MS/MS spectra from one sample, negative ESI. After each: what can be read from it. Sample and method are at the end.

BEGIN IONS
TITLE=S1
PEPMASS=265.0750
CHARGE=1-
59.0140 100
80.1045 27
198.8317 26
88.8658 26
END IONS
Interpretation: Composition C10H17O6S-; not identified further. This scan alone may not settle the call. It comes off at 606 s. Energy setting: 77.
Peak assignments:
  59.0140 C2H3O2-

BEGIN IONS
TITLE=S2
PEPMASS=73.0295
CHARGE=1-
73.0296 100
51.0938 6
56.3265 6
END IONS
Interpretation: Composition C3H5O2-; not identified further. This scan alone may not settle the call. It comes off at 606 s. Energy setting: 77.

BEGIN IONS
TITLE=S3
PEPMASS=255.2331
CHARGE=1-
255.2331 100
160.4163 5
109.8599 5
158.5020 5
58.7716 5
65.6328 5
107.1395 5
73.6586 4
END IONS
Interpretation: Composition C16H31O2-; not identified further. This scan alone may not settle the call. It comes off at 606 s. Energy setting: 77.

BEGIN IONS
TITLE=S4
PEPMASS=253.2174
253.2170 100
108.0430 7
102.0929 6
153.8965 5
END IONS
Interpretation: Composition C16H29O2-; not identified further. It comes off at 607 s. Energy setting: 77.

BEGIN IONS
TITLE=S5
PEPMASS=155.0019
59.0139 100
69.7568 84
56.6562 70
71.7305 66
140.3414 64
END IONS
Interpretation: Ion formula probably C3H7O5S-. This scan alone may not settle the call. It comes off at 607 s. Energy setting: 77.

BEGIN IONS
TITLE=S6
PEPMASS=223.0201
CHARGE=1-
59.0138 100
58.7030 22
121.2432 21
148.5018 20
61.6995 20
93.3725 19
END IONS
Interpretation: Likely salt cluster ion: C6H9O6Na2-. This scan alone may not settle the call. It comes off at 607 s. Energy setting: 77.

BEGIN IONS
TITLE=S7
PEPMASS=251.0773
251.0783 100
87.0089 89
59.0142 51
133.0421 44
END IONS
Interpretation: Ion formula probably C9H15O8-. It comes off at 608 s. Energy setting: 77.
Peak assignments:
  251.0783 precursor
  87.0089 C3H3O3-
  59.0142 C2H3O2-
Structure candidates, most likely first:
  CC1(C)OC(C(O)C(O)CO)C(O)(C(=O)O)O1 as [M-H]- 0.30
  Diethyl tartrate, CCOC(=O)C(O)C(O)C(=O)OCC as [M+HCOO]- 0.07
  none of these 0.63

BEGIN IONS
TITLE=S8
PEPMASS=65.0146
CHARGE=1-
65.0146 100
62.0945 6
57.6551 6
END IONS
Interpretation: Ion formula probably C3HN2-. Possibly formed in the source. It comes off at 608 s. Energy setting: 77.

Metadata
Species: Escherichia coli
Acquired on: Thermo Orbitrap Exploris 240
Run details: strain: clinical isolate; treatment: untreated growth control; material: bacterial cell pellet; time: 0 h
Study: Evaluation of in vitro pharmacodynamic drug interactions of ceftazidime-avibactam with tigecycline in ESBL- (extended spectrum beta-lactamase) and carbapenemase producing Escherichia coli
